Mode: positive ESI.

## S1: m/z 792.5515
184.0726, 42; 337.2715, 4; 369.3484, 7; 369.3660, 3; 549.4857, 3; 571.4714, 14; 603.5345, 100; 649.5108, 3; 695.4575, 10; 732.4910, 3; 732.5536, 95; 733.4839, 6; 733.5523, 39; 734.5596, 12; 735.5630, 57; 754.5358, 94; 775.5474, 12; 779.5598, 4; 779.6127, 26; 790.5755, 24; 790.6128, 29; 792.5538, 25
Main product ions: 754.5358 C40H78NNaO8P+, 733.5523 C42H79NaO6P+, 733.4839 C40H71NaO8P+. Tentatively the lipid PE 38:3 (C43H80NO8P, [M+Na]+). RT = 6.1 min

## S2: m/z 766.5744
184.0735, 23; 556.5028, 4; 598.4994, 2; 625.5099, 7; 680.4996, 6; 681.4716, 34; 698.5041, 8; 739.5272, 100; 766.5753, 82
Assigned ions: 680.4996 C39H71NO6P+, 184.0735 C5H15NO4P+. Tentative composition C44H81NO7P+. RT = 6.1 min

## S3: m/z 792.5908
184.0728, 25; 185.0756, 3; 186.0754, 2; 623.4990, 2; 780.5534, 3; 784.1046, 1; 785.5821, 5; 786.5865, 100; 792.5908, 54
Composition C46H83NO7P+; not identified further. Much of the strong signal is not assigned to this ion. RT = 6.2 min

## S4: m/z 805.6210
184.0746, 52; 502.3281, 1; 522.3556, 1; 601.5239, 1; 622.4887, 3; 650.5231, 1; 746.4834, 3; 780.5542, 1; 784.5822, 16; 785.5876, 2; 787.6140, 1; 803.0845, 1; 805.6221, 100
C47H86N2O6P+; most likely C47H85N2O6P as [M+H]+. No structure assigned. A better scan would help confirm this. RT = 6.3 min

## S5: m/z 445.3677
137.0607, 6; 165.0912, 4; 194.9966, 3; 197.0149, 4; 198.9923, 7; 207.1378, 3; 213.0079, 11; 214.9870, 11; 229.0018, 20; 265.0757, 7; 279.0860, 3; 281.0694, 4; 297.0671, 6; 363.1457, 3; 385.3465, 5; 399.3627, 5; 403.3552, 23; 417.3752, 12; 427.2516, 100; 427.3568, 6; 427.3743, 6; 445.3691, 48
Neutral losses: CO to 417.3752. By mass alone: 137.0607 C8H9O2+. RT = 6.4 min

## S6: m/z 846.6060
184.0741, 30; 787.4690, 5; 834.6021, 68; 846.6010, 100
Tentative composition C49H85NO8P+. RT = 6.5 min

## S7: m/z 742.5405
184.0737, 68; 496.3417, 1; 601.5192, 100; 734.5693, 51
Tentative composition C41H77NO8P+. RT = 6.5 min

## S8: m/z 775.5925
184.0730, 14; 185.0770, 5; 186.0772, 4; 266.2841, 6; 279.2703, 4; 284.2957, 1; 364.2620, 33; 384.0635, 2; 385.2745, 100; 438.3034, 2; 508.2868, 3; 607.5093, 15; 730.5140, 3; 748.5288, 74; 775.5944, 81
Tentatively the lipid PC 34:2 (C42H80NO8P, [M+NH4]+). RT = 6.5 min

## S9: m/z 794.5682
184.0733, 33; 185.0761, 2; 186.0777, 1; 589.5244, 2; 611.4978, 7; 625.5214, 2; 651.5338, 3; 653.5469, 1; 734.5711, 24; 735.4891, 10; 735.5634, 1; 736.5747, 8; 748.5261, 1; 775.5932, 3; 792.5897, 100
Tentative composition C43H82NNaO8P+. Another ion of the same compound would help confirm this. RT = 6.5 min

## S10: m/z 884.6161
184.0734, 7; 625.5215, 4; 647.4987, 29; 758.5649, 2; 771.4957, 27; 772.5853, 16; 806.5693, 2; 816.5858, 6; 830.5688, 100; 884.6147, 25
Tentative composition C52H87NO8P+. A better scan would help confirm this. RT = 6.5 min

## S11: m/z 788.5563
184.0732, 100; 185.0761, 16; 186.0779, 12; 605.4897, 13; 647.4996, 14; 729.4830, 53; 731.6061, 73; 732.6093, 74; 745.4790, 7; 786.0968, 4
Neutral losses: C3H9N to 729.4830. Tentative composition C44H80NNaO7P+. Another ion of the same compound would help confirm this. RT = 6.6 min

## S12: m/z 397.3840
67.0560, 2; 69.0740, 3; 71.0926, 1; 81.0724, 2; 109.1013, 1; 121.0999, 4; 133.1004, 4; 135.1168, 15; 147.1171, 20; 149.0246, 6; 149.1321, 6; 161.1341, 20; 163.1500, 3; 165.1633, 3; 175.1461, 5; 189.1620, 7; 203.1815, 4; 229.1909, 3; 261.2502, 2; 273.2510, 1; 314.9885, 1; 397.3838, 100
Composition C29H49+; not identified further. RT = 6.6 min

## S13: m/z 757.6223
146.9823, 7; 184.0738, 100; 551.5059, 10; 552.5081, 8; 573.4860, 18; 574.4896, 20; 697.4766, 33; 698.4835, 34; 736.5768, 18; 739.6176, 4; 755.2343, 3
Lipid SM 38:2;O2 (C43H85N2O6P, [M+H]+); chains and positions are not fixed. RT = 6.6 min

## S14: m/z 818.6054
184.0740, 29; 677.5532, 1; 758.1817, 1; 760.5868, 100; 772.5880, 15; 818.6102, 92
Tentative composition C48H85NO7P+. A better scan would help confirm this. RT = 6.6 min

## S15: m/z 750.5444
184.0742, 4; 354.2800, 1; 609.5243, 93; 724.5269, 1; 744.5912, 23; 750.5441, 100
Neutral losses: C2H8NO4P to 609.5243. Tentative composition C43H77NO7P+. RT = 6.6 min

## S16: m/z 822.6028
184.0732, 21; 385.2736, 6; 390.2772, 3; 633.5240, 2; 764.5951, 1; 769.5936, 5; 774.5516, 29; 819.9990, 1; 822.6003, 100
Main product ions: 633.5240 C36H74O6P+, 390.2772 C20H41NO4P+, 184.0732 C5H15NO4P+. Tentative composition C47H85NO8P+. RT = 6.6 min

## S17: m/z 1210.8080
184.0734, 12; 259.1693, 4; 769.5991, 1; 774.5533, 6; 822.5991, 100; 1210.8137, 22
Tentative composition C61H109N11NaO12+. A better scan would help confirm this. RT = 6.7 min.
Ranked candidates for C61H109N11O12 [M+Na]+: Cyclosporin B, CC=CCC(C)C(O)C1C(=O)NC(C)C(=O)N(C)CC(=O)N(C)C(CC(C)C)C(=O)NC(C(C)C)C(=O)N(C)C(CC(C)C)C(=O)NC(C)C(=O)NC(C)C(=O)N(C)C(CC(C)C)C(=O)N(C)C(CC(C)C)C(=O)N(C)C(C(C)C)C(=O)N1C 0.08 | Cyclosporin E, CC=CCC(C)C(O)C1C(=O)NC(CC)C(=O)N(C)CC(=O)N(C)C(CC(C)C)C(=O)NC(C(C)C)C(=O)N(C)C(CC(C)C)C(=O)NC(C)C(=O)NC(C)C(=O)N(C)C(CC(C)C)C(=O)N(C)C(CC(C)C)C(=O)NC(C(C)C)C(=O)N1C 0.05 | cyclosporin A metabolite M21, CC=CCC(C)C(O)C1C(=O)NC(CC)C(=O)N(C)CC(=O)NC(CC(C)C)C(=O)NC(C(C)C)C(=O)N(C)C(CC(C)C)C(=O)NC(C)C(=O)NC(C)C(=O)N(C)C(CC(C)C)C(=O)N(C)C(CC(C)C)C(=O)N(C)C(C(C)C)C(=O)N1C 0.03 | other 0.84

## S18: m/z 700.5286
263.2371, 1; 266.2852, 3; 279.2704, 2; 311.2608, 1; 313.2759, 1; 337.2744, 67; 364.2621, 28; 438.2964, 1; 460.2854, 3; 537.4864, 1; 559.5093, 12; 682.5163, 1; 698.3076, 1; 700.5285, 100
Neutral losses: C2H8NO4P to 559.5093. Tentatively the lipid PE O-34:3 (C39H74NO7P, [M+H]+). RT = 6.7 min

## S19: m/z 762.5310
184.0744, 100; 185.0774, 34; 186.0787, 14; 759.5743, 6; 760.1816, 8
C40H77NO10P+; most likely C40H76NO10P as [M+H]+. No structure assigned. RT = 6.7 min

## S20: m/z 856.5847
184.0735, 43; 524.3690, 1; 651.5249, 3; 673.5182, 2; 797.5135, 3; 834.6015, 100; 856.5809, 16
Tentative composition C48H84NNaO8P+. A better scan would help confirm this. Much of the strong signal is not assigned to this ion. RT = 6.8 min

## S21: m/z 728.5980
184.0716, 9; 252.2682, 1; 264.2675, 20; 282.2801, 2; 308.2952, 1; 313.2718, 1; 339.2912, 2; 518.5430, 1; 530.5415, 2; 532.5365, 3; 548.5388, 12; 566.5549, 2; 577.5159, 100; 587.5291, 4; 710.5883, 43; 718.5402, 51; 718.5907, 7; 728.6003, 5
Neutral losses: H2O to 710.5883, C6H12O6 to 548.5388. RT = 6.8 min

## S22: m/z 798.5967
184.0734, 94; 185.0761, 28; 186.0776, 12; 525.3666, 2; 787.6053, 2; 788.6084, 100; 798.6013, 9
Composition C45H85NO8P+; not identified further. Much of the strong signal is not assigned to this ion. RT = 6.8 min

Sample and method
Organism or sample type: Mus musculus
Study design: Agouti mouse dams were fed control, Mediterranean or western diets before and during pregnancy and lactation. Plasma lipidomics of offspring at about 10 months of age tests whether prenatal diet changes lipid composition and metabolic risk.
Method: QTOF positive mode
Treatment: control diet (maternal)
Material: plasma
Time: 10.5 months of age
Data set: Metabolomics Workbench ST000779 - GNPS - Lipidomics pilot project for mice exposure to bisphenol A and high fat diets
MassIVE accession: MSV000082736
